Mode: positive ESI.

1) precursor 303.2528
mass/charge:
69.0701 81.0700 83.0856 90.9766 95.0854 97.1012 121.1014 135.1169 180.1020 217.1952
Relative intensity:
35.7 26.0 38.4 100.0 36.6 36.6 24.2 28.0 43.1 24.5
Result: C17H35O4+; most likely C17H34O4 as [M+H]+. No structure assigned. Likely class: Fatty Acyls. Estimated probability 0.95. RT = 278 s.
Assigned peaks: 69.0701 = C5H9+; 81.0700 = C6H9+; 83.0856 = C6H11+; 95.0854 = C7H11+; 97.1012 = C7H13+; 121.1014 = C9H13+; 135.1169 = C10H15+; 217.1952 = C16H25+ loss of CH10O4
Chance of each structure for C17H34O4 [M+H]+: methyl 10,16-dihydroxyhexadecanoate, COC(=O)CCCCCCCCC(O)CCCCCCO 0.28; methyl 9,16-dihydroxyhexadecanoate, COC(=O)CCCCCCCC(O)CCCCCCCO 0.14; methyl 7,16-dihydroxyhexadecanoate, COC(=O)CCCCCC(O)CCCCCCCCCO 0.04; methyl 8,16-dihydroxyhexadecanoate, COC(=O)CCCCCCC(O)CCCCCCCCO 0.03; something else 0.51

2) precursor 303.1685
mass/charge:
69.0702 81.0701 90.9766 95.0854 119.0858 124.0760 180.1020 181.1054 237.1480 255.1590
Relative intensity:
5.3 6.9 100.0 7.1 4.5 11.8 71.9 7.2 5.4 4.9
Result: Low-mass fragments fit 124.0760 C7H10NO+, 95.0854 C7H11+, 81.0701 C6H9+, 69.0702 C5H9+. No formula scored well. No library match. RT = 270 s

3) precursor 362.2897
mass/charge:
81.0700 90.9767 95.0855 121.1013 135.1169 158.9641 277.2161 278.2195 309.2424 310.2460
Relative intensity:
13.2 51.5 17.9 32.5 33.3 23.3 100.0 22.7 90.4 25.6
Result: A weak lead: FA 18:1;O3 methyl ester, C19H36O5, [M+NH4]+. Estimated probability 0.66. RT = 302 s.
Assigned peaks: 81.0700 = C6H9+; 95.0855 = C7H11+; 121.1013 = C9H13+; 135.1169 = C10H15+; 277.2161 = C18H29O2+ loss of CH11NO3; 309.2424 = C19H33O3+ loss of 2 H2O + NH3

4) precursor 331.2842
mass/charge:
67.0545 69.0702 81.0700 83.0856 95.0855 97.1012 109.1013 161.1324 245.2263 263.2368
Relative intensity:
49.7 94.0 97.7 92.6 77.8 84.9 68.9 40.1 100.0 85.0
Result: [M+H]+ of C19H38O4; a weak lead is methyl 10,18-dihydroxyoctadecanoate, COC(=O)CCCCCCCCC(O)CCCCCCCCO or something close to it. Likely class: Fatty Acyls. Estimated probability 0.51. RT = 349 s.
Assigned peaks: 67.0545 = C5H7+; 69.0702 = C5H9+; 81.0700 = C6H9+; 83.0856 = C6H11+; 95.0855 = C7H11+; 97.1012 = C7H13+; 109.1013 = C8H13+; 161.1324 = C12H17+; 245.2263 = C18H29+ loss of CH10O4; 263.2368 = C18H31O+ loss of CH8O3
Chance of each structure for C19H38O4 [M+H]+: methyl 9,18-dihydroxyoctadecanoate, COC(=O)CCCCCCCC(O)CCCCCCCCCO 0.18; methyl 10,18-dihydroxyoctadecanoate, COC(=O)CCCCCCCCC(O)CCCCCCCCO 0.16; methyl 9,10-dihydroxyoctadecanoate, CCCCCCCCC(O)C(O)CCCCCCCC(=O)OC 0.04; something else 0.62

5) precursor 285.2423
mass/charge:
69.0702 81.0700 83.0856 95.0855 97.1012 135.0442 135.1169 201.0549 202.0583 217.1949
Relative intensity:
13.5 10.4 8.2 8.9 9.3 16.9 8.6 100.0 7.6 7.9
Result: The ion is C17H33O3+. May be an in-source fragment. Much of the strong signal is not assigned to this ion. RT = 277 s

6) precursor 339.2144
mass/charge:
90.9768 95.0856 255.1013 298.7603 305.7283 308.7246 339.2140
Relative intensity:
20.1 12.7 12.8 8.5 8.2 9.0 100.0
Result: Best ion formula, uncertain: C17H32NaO5+. Another ion of the same compound would help confirm this. RT = 272 s

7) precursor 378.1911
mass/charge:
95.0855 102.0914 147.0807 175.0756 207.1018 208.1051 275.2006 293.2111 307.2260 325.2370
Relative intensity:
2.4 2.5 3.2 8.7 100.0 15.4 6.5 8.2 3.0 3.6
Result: C20H28NO6+; most likely C20H24O6 as [M+NH4]+. No structure assigned. Estimated probability 0.73. RT = 260 s.
Assigned peaks: 175.0756 = C11H11O2+; 207.1018 = C12H15O3+; 275.2006 = C18H27O2+
Chance of each structure for C20H24O6 [M+NH4]+: COc1cc(C2CC(C)c3cc(OC)c(O)c(OC)c32)cc(OC)c1O 0.17; COc1cc(C=CC(C)c2cc(OC)c(O)c(OC)c2)cc(OC)c1O 0.09; COc1cc(C2CCCc3cc(OC)c(O)c(OC)c32)cc(OC)c1O (in silico) 0.03; something else 0.71

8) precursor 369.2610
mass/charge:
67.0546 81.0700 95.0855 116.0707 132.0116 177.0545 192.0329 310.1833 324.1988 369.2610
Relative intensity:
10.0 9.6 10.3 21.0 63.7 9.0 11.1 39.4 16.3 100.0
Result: Low-mass fragments fit 116.0707 C5H10NO2+, 95.0855 C7H11+, 81.0700 C6H9+, 67.0546 C5H7+. No formula scored well. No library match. RT = 264 s

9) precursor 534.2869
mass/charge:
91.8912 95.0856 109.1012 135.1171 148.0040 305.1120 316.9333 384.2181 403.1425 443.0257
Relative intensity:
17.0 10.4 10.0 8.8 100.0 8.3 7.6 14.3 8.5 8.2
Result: Best ion formula, uncertain: C27H45NNaO6S+. Estimated probability 0.82. RT = 314 s.
Assigned peaks: 95.0856 = C7H11+; 109.1012 = C8H13+; 135.1171 = C10H15+; 148.0040 = C2H7NNaO3S+; 384.2181 = C18H35NNaO4S+

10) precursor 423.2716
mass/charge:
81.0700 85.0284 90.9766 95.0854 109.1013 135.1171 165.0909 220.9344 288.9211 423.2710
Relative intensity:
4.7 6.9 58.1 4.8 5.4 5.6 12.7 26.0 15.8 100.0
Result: Low-mass fragments fit 135.1171 C10H15+, 109.1013 C8H13+, 95.0854 C7H11+, 85.0284 C4H5O2+, 81.0700 C6H9+. No formula scored well. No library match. RT = 322 s

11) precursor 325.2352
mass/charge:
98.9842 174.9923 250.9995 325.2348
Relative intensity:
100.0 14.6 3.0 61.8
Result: The ion is C17H34NaO4+. Another ion of the same compound would help confirm this. RT = 276 s

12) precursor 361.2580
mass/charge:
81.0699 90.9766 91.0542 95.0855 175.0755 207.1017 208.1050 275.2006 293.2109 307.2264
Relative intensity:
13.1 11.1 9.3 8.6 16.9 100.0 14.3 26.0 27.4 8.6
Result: Low-mass fragments fit 95.0855 C7H11+, 91.0542 C7H7+, 81.0699 C6H9+. Tentative formulas, best first: C19H37O6+ 0.14. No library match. RT = 259 s

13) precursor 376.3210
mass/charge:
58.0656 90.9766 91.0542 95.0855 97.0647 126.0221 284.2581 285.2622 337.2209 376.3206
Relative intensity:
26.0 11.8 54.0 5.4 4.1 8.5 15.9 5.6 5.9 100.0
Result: C24H42NO2+; most likely C24H41NO2 as [M+H]+. No structure assigned. Estimated probability 0.82. RT = 287 s.
Assigned peaks: 58.0656 = C3H8N+; 91.0542 = C7H7+; 95.0855 = C7H11+; 97.0647 = C6H9O+; 284.2581 = C17H34NO2+ loss of C7H8; 376.3206 = C24H42NO2+ (precursor)

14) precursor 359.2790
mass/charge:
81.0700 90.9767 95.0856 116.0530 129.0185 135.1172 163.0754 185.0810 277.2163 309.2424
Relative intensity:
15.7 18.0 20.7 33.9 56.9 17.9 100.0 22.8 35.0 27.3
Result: Best ion formula, uncertain: C20H39O5+. Estimated probability 0.56. RT = 346 s.
Assigned peaks: 81.0700 = C6H9+; 95.0856 = C7H11+; 129.0185 = C5H5O4+; 135.1172 = C10H15+; 163.0754 = C10H11O2+; 185.0810 = C9H13O4+; 277.2163 = C18H29O2+ loss of C2H10O3; 309.2424 = C19H33O3+ loss of CH6O2

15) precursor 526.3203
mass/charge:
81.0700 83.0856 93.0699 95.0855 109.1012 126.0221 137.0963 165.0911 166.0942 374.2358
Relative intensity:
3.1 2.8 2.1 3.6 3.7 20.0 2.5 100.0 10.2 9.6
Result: C28H48NO6S+; most likely C28H47NO6S as [M+H]+. No structure assigned. Likely class: Prenol lipids. Estimated probability 0.88. RT = 325 s.
Assigned peaks: 126.0221 = C2H8NO3S+; 165.0911 = C10H13O2+; 374.2358 = C19H36NO4S+
Chance of each structure for C28H47NO6S [M+H]+: Cc1c(C)c2c(c(C)c1O)CCC(C)(CCCC(C)CCCC(C)CCC(=O)NCCS(=O)(=O)O)O2 (in silico) 0.17; something else 0.83

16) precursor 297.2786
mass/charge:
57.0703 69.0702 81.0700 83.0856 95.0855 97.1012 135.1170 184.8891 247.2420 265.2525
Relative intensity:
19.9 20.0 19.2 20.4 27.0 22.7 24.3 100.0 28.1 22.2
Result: The ion is C19H37O2+. Likely class: Fatty Acyls. Estimated probability 0.99. RT = 405 s.
Assigned peaks: 57.0703 = C4H9+; 69.0702 = C5H9+; 81.0700 = C6H9+; 83.0856 = C6H11+; 95.0855 = C7H11+; 97.1012 = C7H13+; 135.1170 = C10H15+; 247.2420 = C18H31+ loss of CH6O2; 265.2525 = C18H33O+ loss of CH4O

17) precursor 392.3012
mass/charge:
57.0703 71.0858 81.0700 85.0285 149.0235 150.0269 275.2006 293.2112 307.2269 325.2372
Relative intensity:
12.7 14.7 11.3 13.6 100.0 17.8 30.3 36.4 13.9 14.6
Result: C20H42NO6+; most likely C20H38O6 as [M+NH4]+. No structure assigned. Estimated probability 0.70. RT = 298 s.
Assigned peaks: 57.0703 = C4H9+; 71.0858 = C5H11+; 81.0700 = C6H9+; 85.0285 = C4H5O2+; 275.2006 = C18H27O2+; 293.2112 = C18H29O3+ loss of C2H13NO3; 307.2269 = C19H31O3+ loss of CH11NO3; 325.2372 = C19H33O4+ loss of CH9NO2
Chance of each structure for C20H38O6 [M+NH4]+: COC(CCCCCCCC(=O)O)C(CCCCCCCC(=O)O)OC (in silico) 0.10; Dimethyl (+/-)-phloionate, COC(=O)CCCCCCCC(O)C(O)CCCCCCCC(=O)OC 0.03; something else 0.87

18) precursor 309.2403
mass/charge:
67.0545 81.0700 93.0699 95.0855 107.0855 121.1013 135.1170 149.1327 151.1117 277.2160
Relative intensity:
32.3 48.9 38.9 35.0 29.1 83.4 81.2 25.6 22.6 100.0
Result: Low-mass fragments fit 107.0855 C8H11+, 95.0855 C7H11+, 93.0699 C7H9+, 81.0700 C6H9+, 67.0545 C5H7+. No formula scored well. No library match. RT = 300 s

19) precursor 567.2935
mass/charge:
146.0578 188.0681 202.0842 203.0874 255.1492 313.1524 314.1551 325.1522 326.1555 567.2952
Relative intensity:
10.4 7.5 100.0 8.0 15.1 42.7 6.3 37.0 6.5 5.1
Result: Best ion formula, uncertain: C32H40N4NaO4+. Another ion of the same compound would help confirm this. Estimated probability 0.70. RT = 263 s.
Assigned peaks: 146.0578 = C7H9NNaO+; 188.0681 = C9H11NNaO2+; 202.0842 = C10H13NNaO2+; 255.1492 = C16H19N2O+; 313.1524 = C16H22N2NaO3+; 325.1522 = C17H22N2NaO3+; 567.2952 = C32H40N4NaO4+ (precursor)

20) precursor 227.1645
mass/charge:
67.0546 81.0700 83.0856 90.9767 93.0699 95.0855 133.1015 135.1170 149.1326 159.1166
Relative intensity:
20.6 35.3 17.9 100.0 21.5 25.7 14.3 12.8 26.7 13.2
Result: C13H23O3+; most likely C13H22O3 as [M+H]+. No structure assigned. Estimated probability 0.84. RT = 266 s.
Assigned peaks: 67.0546 = C5H7+; 81.0700 = C6H9+; 83.0856 = C6H11+; 93.0699 = C7H9+; 95.0855 = C7H11+; 133.1015 = C10H13+ loss of C3H10O3; 135.1170 = C10H15+ loss of C3H8O3; 149.1326 = C11H17+ loss of C2H6O3; 159.1166 = C12H15+ loss of CH8O3

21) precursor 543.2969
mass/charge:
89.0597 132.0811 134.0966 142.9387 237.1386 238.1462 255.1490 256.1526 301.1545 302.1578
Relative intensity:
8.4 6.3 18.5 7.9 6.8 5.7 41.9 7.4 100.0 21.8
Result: Low-mass fragments fit 134.0966 C9H12N+, 132.0811 C9H10N+, 89.0597 C4H9O2+. No formula scored well. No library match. RT = 278 s

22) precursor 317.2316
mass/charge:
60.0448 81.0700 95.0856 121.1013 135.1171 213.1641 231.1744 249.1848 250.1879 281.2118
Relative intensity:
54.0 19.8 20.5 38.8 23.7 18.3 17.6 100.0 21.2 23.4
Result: C17H33O5+; most likely C17H32O5 as [M+H]+. No structure assigned. Estimated probability 0.75. RT = 273 s.
Assigned peaks: 81.0700 = C6H9+; 95.0856 = C7H11+; 121.1013 = C9H13+; 135.1171 = C10H15+; 213.1641 = C16H21+; 231.1744 = C16H23O+ loss of CH10O4; 249.1848 = C16H25O2+ loss of CH8O3; 281.2118 = C17H29O3+ loss of 2 H2O

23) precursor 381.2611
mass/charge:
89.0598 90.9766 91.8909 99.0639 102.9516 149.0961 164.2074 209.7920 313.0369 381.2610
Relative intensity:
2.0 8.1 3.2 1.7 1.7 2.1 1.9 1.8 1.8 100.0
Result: The ion is C20H38NaO5+. Another ion of the same compound would help confirm this. RT = 346 s

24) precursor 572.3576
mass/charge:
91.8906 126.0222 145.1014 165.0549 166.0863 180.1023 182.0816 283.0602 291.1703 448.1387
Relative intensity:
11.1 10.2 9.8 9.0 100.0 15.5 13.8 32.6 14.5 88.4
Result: Best ion formula, uncertain: C33H50NO7+. Estimated probability 0.57. RT = 248 s.
Assigned peaks: 145.1014 = C11H13+; 165.0549 = C9H9O3+; 166.0863 = C9H12NO2+; 180.1023 = C10H14NO2+; 182.0816 = C9H12NO3+; 283.0602 = C16H11O5+

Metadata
Source: Homo sapiens
Instrument: Q Exactive
Study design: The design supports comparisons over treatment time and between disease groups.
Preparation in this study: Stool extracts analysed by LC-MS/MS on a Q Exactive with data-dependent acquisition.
Clinical group: ulcerative colitis
Material: feces
Time: week 15
Study: Untargeted Metabolomics Samples UCSD
